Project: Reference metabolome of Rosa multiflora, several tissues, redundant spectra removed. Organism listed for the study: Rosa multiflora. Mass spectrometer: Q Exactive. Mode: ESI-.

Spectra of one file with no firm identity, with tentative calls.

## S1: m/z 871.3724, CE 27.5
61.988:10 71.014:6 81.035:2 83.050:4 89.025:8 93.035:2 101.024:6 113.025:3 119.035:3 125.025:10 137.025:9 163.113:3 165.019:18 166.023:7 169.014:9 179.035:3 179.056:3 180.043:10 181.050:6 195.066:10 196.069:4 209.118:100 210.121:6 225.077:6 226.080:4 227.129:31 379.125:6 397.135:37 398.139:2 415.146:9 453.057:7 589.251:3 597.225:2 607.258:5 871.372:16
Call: Low-mass fragments fit 125.025 C6H5O3-, 101.024 C4H5O3-, 89.025 C3H5O3-, 71.014 C3H3O2-. No confident formula. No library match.

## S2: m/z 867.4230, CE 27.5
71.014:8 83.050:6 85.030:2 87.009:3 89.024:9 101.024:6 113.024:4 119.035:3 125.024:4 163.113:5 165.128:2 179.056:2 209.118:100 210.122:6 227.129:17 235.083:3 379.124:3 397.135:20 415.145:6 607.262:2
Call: Low-mass fragments fit 101.024 C4H5O3-, 89.024 C3H5O3-, 83.050 C5H7O-, 71.014 C3H3O2-. No confident formula. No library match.

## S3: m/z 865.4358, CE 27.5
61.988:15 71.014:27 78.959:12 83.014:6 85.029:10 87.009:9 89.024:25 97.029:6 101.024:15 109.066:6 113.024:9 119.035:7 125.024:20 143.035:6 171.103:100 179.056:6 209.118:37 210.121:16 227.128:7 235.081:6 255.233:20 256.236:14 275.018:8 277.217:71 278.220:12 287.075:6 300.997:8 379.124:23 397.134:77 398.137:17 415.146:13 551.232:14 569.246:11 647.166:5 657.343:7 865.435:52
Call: Low-mass fragments fit 171.103 C9H15O3-, 125.024 C6H5O3-, 119.035 C4H7O4-, 113.024 C5H5O3-, 109.066 C7H9O-, 101.024 C4H5O3-, 97.029 C5H5O2-, 89.024 C3H5O3-, 87.009 C3H3O3-, 85.029 C4H5O2-, 83.014 C4H3O2-, 71.014 C3H3O2-. Possible markers: 89.024 (lactate). No confident formula. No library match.

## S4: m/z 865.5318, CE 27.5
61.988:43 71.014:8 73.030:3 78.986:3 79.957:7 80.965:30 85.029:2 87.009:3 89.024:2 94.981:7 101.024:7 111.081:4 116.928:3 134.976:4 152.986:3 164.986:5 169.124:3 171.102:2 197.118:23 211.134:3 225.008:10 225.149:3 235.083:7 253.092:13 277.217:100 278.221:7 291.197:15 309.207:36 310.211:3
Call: Low-mass fragments fit 101.024 C4H5O3-, 71.014 C3H3O2-. No confident formula. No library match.

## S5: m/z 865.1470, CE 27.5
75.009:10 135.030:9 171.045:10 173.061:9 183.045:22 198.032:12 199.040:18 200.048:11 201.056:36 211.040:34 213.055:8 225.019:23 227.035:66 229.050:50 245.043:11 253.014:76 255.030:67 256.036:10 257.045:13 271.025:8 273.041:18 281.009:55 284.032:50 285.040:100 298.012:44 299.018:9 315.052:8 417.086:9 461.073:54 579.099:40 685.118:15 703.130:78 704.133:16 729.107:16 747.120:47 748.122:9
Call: Best ion formula, uncertain: C40H33O22-. Confidence 0.77.
Assigned peaks: m/z 75.009 C2H3O3-; m/z 135.030 C4H7O5-; m/z 171.045 C11H7O2-; m/z 173.061 C11H9O2-; m/z 183.045 C12H7O2-; m/z 199.040 C12H7O3-; m/z 200.048 C12H8O3-•; m/z 201.056 C12H9O3-; m/z 211.040 C13H7O3-; m/z 227.035 C13H7O4-; m/z 229.050 C13H9O4-; m/z 273.041 C14H9O6-; m/z 284.032 C15H8O6-•; m/z 285.040 C15H9O6-; m/z 315.052 C16H11O7-; m/z 461.073 C21H17O12-; m/z 579.099 C25H23O16-; m/z 703.130 C35H27O16-; m/z 747.120 C36H27O18-

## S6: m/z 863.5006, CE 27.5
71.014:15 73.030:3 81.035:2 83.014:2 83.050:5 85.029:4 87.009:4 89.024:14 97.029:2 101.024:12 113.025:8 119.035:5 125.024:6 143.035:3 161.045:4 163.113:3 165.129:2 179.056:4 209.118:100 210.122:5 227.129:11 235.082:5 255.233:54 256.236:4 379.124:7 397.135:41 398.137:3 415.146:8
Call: Best ion formula, uncertain: C43H75O17-. Confidence 0.62.
Assigned peaks: m/z 71.014 C3H3O2-; m/z 83.050 C5H7O-; m/z 89.024 C3H5O3-; m/z 101.024 C4H5O3-; m/z 113.025 C5H5O3-; m/z 119.035 C4H7O4-; m/z 125.024 C6H5O3-; m/z 209.118 C12H17O3-; m/z 227.129 C12H19O4-; m/z 235.082 C9H15O7-; m/z 255.233 C16H31O2-; m/z 379.124 C15H23O11-; m/z 397.135 C15H25O12-; m/z 415.146 C15H27O13-

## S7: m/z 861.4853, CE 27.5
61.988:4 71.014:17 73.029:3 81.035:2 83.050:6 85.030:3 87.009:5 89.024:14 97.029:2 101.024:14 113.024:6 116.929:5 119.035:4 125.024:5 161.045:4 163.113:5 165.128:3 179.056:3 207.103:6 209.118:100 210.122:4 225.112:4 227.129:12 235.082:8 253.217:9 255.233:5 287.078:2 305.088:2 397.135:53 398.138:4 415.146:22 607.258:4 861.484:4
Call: Low-mass fragments fit 113.024 C5H5O3-, 101.024 C4H5O3-, 89.024 C3H5O3-, 83.050 C5H7O-, 71.014 C3H3O2-. No confident formula. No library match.

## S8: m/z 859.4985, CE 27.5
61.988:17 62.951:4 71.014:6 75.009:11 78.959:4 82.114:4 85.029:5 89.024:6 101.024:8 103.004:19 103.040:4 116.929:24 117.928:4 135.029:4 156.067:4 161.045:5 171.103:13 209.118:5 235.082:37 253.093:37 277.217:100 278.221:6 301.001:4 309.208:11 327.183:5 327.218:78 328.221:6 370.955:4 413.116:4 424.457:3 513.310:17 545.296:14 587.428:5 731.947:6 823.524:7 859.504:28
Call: Low-mass fragments fit 171.103 C9H15O3-, 103.004 C3H3O4-, 101.024 C4H5O3-, 75.009 C2H3O3-, 71.014 C3H3O2-. No confident formula. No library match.

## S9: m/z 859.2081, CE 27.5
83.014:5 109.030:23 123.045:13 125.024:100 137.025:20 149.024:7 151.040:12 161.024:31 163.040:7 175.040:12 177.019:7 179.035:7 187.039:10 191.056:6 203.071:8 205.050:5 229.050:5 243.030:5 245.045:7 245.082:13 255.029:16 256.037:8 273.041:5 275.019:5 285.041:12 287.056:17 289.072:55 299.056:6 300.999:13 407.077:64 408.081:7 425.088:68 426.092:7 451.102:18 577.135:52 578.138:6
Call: Low-mass fragments fit 125.024 C6H5O3-, 123.045 C7H7O2-, 109.030 C6H5O2-. No confident formula. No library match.

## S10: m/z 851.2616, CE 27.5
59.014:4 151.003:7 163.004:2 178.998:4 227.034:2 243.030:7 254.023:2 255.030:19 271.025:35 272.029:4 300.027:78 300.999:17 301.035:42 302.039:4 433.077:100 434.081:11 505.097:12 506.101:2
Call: Best ion formula, uncertain: C39H47O21-. Confidence 0.65.
Assigned peaks: m/z 243.030 C13H7O5-; m/z 300.027 C15H8O7-•; m/z 433.077 C20H17O11-

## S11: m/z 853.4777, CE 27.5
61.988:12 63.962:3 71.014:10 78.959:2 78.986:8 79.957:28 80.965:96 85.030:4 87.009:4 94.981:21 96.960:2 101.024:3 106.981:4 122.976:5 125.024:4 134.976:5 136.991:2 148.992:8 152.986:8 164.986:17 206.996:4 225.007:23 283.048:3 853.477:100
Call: Best ion formula, uncertain: C45H73O13S-. Confidence 0.64.
Assigned peaks: m/z 71.014 C3H3O2-; m/z 78.986 CH3O2S-; m/z 80.965 HO3S-; m/z 85.030 C4H5O2-; m/z 94.981 CH3O3S-; m/z 106.981 C2H3O3S-; m/z 122.976 C2H3O4S-; m/z 125.024 C6H5O3-; m/z 134.976 C3H3O4S-; m/z 148.992 C4H5O4S-; m/z 152.986 C3H5O5S-; m/z 164.986 C4H5O5S-; m/z 225.007 C6H9O7S-; m/z 853.477 precursor

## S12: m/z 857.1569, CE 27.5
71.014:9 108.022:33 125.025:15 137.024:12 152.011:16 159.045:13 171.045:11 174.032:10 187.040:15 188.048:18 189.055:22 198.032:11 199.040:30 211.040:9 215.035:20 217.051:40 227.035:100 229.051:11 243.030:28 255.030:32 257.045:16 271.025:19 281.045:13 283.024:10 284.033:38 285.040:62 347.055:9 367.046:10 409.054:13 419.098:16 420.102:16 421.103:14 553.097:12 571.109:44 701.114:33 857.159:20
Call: Best ion formula, uncertain: C42H33O20-. Confidence 0.79.
Assigned peaks: m/z 71.014 C3H3O2-; m/z 108.022 C6H4O2-•; m/z 125.025 C6H5O3-; m/z 137.024 C7H5O3-; m/z 152.011 C7H4O4-•; m/z 159.045 C10H7O2-; m/z 171.045 C11H7O2-; m/z 187.040 C11H7O3-; m/z 188.048 C11H8O3-•; m/z 189.055 C11H9O3-; m/z 199.040 C12H7O3-; m/z 211.040 C13H7O3-; m/z 215.035 C12H7O4-; m/z 217.051 C12H9O4-; m/z 227.035 C13H7O4-; m/z 229.051 C13H9O4-; m/z 243.030 C13H7O5-; m/z 257.045 C14H9O5-; m/z 281.045 C16H9O5-; m/z 284.033 C15H8O6-•; m/z 285.040 C15H9O6-; m/z 367.046 C19H11O8-; m/z 419.098 C20H19O10-; m/z 420.102 C27H16O5-•; m/z 571.109 C27H23O14-; m/z 701.114 C35H25O16-; m/z 857.159 precursor

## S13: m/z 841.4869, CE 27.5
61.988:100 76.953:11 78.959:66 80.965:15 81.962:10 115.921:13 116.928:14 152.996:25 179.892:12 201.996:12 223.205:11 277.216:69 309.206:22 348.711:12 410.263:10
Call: Best ion formula, uncertain: C44H74O13P-.

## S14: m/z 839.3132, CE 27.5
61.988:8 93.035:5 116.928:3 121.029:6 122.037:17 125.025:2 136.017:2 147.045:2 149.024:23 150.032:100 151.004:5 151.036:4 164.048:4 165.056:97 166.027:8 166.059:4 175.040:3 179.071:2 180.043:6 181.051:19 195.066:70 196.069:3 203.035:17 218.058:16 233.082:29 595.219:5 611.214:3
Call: Likely formula C43H52O17 ([M-H]-, ion C43H51O17-). Confidence 0.75.
Assigned peaks: m/z 93.035 C6H5O-; m/z 121.029 C7H5O2-; m/z 122.037 C7H6O2-•; m/z 149.024 C8H5O3-; m/z 150.032 C8H6O3-•; m/z 165.056 C9H9O3-; m/z 181.051 C9H9O4-; m/z 195.066 C10H11O4-; m/z 203.035 C11H7O4-; m/z 218.058 C12H10O4-•; m/z 233.082 C13H13O4-; m/z 595.219 C32H35O11-
Possible structures for C43H52O17 [M-H]- (probability): 5'-Methoxyhedyotisol A, COc1cc(C(O)C(CO)Oc2c(OC)cc(C3OCC4C(c5cc(OC)c(OC(CO)C(O)c6cc(OC)c(O)c(OC)c6)c(OC)c5)OCC34)cc2OC)ccc1O (0.30); COc1ccc(C(O)C(CO)Oc2c(OC)cc(C3OCC4C(c5cc(OC)c(OC(CO)C(O)c6cc(OC)c(O)c(OC)c6)c(OC)c5)OCC34)cc2OC)cc1O (0.16); COc1cc(C(O)C(CO)Oc2c(OC)cc(C(O)C(CO)Oc3c(OC)cc(C4OCC5C(c6cc(OC)c(O)c(OC)c6)OCC45)cc3OC)cc2OC)ccc1O (0.08); none of these (0.46)

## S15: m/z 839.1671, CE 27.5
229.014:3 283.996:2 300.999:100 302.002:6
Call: Best ion formula, uncertain: C39H35O21-. Confidence 0.58.

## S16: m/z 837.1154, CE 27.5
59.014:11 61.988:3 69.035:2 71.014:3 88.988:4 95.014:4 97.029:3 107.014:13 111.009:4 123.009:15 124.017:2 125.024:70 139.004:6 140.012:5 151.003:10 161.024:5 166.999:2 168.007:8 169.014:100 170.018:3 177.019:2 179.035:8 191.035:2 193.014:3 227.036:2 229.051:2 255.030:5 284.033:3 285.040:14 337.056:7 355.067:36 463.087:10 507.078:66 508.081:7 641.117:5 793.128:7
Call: Best ion formula, uncertain: C38H29O22-. Confidence 0.79.
Assigned peaks: m/z 59.014 C2H3O2-; m/z 111.009 C5H3O3-; m/z 125.024 C6H5O3-; m/z 161.024 C9H5O3-; m/z 169.014 C7H5O5-; m/z 179.035 C9H7O4-; m/z 285.040 C15H9O6-; m/z 337.056 C15H13O9-; m/z 355.067 C15H15O10-; m/z 507.078 C22H19O14-; m/z 641.117 C30H25O16-; m/z 793.128 C37H29O20-
